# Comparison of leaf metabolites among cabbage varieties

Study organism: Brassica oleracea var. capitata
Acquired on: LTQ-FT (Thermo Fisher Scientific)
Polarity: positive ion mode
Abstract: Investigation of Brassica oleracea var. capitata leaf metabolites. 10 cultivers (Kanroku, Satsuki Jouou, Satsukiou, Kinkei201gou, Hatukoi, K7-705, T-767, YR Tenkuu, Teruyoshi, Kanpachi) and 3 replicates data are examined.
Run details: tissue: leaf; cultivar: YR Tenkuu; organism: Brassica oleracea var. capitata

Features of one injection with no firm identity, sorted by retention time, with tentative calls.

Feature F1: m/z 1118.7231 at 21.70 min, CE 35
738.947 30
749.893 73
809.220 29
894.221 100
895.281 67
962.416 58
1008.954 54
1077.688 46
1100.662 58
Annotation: Tentative composition C60H96N9O11+. Another ion of the same compound would help confirm this. Some main peaks are unassigned, so the spectrum may be mixed.

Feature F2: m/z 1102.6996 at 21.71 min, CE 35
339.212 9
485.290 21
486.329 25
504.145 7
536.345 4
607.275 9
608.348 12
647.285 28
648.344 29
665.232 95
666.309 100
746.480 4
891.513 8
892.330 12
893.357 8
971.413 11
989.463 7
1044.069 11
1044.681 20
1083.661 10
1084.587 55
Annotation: [M+H]+ of C60H92N8O11; a weak lead is Aureobasidin A, CCC(C)C1NC(=O)C2CCCN2C(=O)C(Cc2ccccc2)N(C)C(=O)C(Cc2ccccc2)NC(=O)C(C(C)C)N(C)C(=O)C(C(C)CC)OC(=O)C(C(C)(C)O)N(C)C(=O)C(CC(C)C)NC(=O)C(C(C)C)N(C)C1=O or something close to it. The selected precursor is its M+1 isotope peak.

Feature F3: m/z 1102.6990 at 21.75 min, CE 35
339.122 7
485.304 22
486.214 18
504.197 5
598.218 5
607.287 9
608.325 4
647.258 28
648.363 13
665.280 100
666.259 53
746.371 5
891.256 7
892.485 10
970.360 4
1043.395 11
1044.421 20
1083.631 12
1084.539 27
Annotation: [M+H]+ of C60H92N8O11; a weak lead is Aureobasidin A, CCC(C)C1NC(=O)C2CCCN2C(=O)C(Cc2ccccc2)N(C)C(=O)C(Cc2ccccc2)NC(=O)C(C(C)C)N(C)C(=O)C(C(C)CC)OC(=O)C(C(C)(C)O)N(C)C(=O)C(CC(C)C)NC(=O)C(C(C)C)N(C)C1=O or something close to it. The selected precursor is its M+1 isotope peak.

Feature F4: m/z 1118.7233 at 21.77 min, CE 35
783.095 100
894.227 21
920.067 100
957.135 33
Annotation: Tentative composition C60H96N9O11+. Another ion of the same compound would help confirm this. Some main peaks are unassigned, so the spectrum may be mixed.

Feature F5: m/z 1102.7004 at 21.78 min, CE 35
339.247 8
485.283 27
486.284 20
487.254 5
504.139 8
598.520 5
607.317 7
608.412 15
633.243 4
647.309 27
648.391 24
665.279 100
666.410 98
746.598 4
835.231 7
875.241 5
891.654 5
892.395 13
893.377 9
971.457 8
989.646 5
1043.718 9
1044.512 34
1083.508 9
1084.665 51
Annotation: [M+H]+ of C60H92N8O11; a weak lead is Aureobasidin A, CCC(C)C1NC(=O)C2CCCN2C(=O)C(Cc2ccccc2)N(C)C(=O)C(Cc2ccccc2)NC(=O)C(C(C)C)N(C)C(=O)C(C(C)CC)OC(=O)C(C(C)(C)O)N(C)C(=O)C(CC(C)C)NC(=O)C(C(C)C)N(C)C1=O or something close to it. The selected precursor is its M+1 isotope peak.

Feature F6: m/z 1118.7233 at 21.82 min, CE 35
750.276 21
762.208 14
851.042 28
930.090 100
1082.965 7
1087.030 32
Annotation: Tentative composition C60H96N9O11+. Another ion of the same compound would help confirm this. Some main peaks are unassigned, so the spectrum may be mixed.

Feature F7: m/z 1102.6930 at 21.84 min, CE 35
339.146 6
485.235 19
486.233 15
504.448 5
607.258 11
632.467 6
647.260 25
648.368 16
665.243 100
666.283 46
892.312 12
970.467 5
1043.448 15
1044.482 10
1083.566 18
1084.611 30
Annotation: [M+H]+ of C60H92N8O11; a weak lead is Aureobasidin A, CCC(C)C1NC(=O)C2CCCN2C(=O)C(Cc2ccccc2)N(C)C(=O)C(Cc2ccccc2)NC(=O)C(C(C)C)N(C)C(=O)C(C(C)CC)OC(=O)C(C(C)(C)O)N(C)C(=O)C(CC(C)C)NC(=O)C(C(C)C)N(C)C1=O or something close to it. The selected precursor is its M+1 isotope peak.

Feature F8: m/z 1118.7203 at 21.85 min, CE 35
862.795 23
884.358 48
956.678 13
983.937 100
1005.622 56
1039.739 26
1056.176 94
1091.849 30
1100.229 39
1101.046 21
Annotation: Tentative composition C60H96N9O11+. Another ion of the same compound would help confirm this. Some main peaks are unassigned, so the spectrum may be mixed.

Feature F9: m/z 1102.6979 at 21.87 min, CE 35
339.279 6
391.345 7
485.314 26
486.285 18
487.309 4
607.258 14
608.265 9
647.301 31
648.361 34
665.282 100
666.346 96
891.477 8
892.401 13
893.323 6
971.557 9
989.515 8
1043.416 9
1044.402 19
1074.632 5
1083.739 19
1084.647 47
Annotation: [M+H]+ of C60H92N8O11; a weak lead is Aureobasidin A, CCC(C)C1NC(=O)C2CCCN2C(=O)C(Cc2ccccc2)N(C)C(=O)C(Cc2ccccc2)NC(=O)C(C(C)C)N(C)C(=O)C(C(C)CC)OC(=O)C(C(C)(C)O)N(C)C(=O)C(CC(C)C)NC(=O)C(C(C)C)N(C)C1=O or something close to it. The selected precursor is its M+1 isotope peak.

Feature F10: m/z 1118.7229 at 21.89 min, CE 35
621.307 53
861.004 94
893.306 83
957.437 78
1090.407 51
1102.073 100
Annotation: Tentative composition C60H96N9O11+. Another ion of the same compound would help confirm this. Some main peaks are unassigned, so the spectrum may be mixed.

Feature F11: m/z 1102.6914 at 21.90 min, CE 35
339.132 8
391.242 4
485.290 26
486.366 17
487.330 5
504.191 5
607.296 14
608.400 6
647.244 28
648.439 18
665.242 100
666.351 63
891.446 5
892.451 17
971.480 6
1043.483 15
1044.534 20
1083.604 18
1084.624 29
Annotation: [M+H]+ of C60H92N8O11; a weak lead is Aureobasidin A, CCC(C)C1NC(=O)C2CCCN2C(=O)C(Cc2ccccc2)N(C)C(=O)C(Cc2ccccc2)NC(=O)C(C(C)C)N(C)C(=O)C(C(C)CC)OC(=O)C(C(C)(C)O)N(C)C(=O)C(CC(C)C)NC(=O)C(C(C)C)N(C)C1=O or something close to it. The selected precursor is its M+1 isotope peak.

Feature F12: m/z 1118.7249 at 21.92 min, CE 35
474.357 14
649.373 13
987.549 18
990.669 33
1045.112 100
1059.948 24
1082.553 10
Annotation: Tentative composition C60H96N9O11+. Another ion of the same compound would help confirm this. Some main peaks are unassigned, so the spectrum may be mixed.

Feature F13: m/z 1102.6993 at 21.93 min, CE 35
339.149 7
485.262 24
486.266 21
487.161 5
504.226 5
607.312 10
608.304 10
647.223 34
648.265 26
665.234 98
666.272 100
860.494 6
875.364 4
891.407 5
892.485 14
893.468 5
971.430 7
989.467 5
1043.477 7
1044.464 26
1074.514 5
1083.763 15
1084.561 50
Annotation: [M+H]+ of C60H92N8O11; a weak lead is Aureobasidin A, CCC(C)C1NC(=O)C2CCCN2C(=O)C(Cc2ccccc2)N(C)C(=O)C(Cc2ccccc2)NC(=O)C(C(C)C)N(C)C(=O)C(C(C)CC)OC(=O)C(C(C)(C)O)N(C)C(=O)C(CC(C)C)NC(=O)C(C(C)C)N(C)C1=O or something close to it. The selected precursor is its M+1 isotope peak.

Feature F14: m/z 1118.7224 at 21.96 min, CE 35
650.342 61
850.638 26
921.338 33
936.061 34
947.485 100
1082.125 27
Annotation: Tentative composition C60H96N9O11+. Another ion of the same compound would help confirm this. Some main peaks are unassigned, so the spectrum may be mixed.

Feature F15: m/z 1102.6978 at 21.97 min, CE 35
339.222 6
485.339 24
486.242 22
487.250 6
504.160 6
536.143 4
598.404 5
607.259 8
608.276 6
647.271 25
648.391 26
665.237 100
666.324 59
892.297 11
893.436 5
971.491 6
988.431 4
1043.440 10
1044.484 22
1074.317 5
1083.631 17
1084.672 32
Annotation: [M+H]+ of C60H92N8O11; a weak lead is Aureobasidin A, CCC(C)C1NC(=O)C2CCCN2C(=O)C(Cc2ccccc2)N(C)C(=O)C(Cc2ccccc2)NC(=O)C(C(C)C)N(C)C(=O)C(C(C)CC)OC(=O)C(C(C)(C)O)N(C)C(=O)C(CC(C)C)NC(=O)C(C(C)C)N(C)C1=O or something close to it. The selected precursor is its M+1 isotope peak.

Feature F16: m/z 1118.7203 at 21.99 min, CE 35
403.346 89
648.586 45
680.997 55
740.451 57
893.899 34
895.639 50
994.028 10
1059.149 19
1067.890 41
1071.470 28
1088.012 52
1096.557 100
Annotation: Tentative composition C60H96N9O11+. Another ion of the same compound would help confirm this. Some main peaks are unassigned, so the spectrum may be mixed.
